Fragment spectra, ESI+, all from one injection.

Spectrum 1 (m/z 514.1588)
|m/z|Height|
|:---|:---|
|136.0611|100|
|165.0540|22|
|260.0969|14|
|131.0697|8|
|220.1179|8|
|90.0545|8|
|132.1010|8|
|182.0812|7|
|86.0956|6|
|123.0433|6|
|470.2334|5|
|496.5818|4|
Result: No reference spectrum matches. No confident formula. Fragments with one fitting formula: 136.0611 C5H6N5+, 132.1010 C6H14NO2+, 131.0697 C6H11O3+, 123.0433 C7H7O2+, 90.0545 C3H8NO2+, 86.0956 C5H12N+. Elutes at 113 s.

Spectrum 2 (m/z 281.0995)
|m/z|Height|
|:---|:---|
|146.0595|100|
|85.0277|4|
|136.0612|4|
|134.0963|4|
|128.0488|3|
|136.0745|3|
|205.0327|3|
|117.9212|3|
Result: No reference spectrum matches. No confident formula. Elutes at 122 s.

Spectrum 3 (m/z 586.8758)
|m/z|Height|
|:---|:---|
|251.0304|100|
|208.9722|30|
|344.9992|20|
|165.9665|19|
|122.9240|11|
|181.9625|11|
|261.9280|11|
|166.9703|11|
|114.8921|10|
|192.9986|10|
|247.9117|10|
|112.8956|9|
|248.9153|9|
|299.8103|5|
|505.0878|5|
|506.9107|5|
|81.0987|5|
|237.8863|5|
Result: Likely inorganic or metal-containing ion. Elutes at 100 s.

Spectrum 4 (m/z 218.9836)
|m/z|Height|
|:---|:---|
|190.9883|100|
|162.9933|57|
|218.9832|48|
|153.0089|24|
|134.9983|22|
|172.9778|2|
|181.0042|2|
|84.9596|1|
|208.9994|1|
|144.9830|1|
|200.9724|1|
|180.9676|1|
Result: Reads as calcium adduct ion (CaC8H5NO4+). Elutes at 92 s.

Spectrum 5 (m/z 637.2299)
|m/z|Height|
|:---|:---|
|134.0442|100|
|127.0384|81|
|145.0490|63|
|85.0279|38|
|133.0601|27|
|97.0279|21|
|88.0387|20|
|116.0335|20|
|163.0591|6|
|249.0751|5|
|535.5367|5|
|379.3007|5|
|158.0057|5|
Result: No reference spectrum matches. Tentative formulas, best first: C35H33N4O8+ 0.09. Fragments with one fitting formula: 163.0591 C6H11O5+, 145.0490 C6H9O4+, 127.0384 C6H7O3+, 116.0335 C4H6NO3+, 97.0279 C5H5O2+, 88.0387 C3H6NO2+, 85.0279 C4H5O2+. Elutes at 105 s.

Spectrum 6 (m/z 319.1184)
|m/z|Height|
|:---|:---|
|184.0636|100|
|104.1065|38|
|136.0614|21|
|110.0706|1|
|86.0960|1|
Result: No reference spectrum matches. No confident formula. Fragments with one fitting formula: 136.0614 C5H6N5+, 104.1065 C5H14NO+. Elutes at 108 s.

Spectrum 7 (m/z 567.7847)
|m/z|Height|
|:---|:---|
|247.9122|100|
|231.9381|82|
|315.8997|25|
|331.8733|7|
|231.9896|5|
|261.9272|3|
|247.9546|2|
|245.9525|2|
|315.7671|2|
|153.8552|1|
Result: Likely inorganic or metal-containing ion. Elutes at 100 s.

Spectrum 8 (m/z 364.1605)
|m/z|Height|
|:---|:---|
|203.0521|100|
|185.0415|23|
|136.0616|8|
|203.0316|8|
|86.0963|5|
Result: Ion formula probably C15H26NO9+. Another ion of the same compound would help confirm this. Much of the strong signal is not assigned to this ion. Elutes at 114 s.

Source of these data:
Source: Sorghum bicolor
Mass spectrometer: Orbitrap Fusion
Sample: method: HSS T3 reversed-phase LC, positive ESI, Orbitrap Fusion; material: root; strain: accession PI29
Data set: Sorghum Root Metabolomics
MassIVE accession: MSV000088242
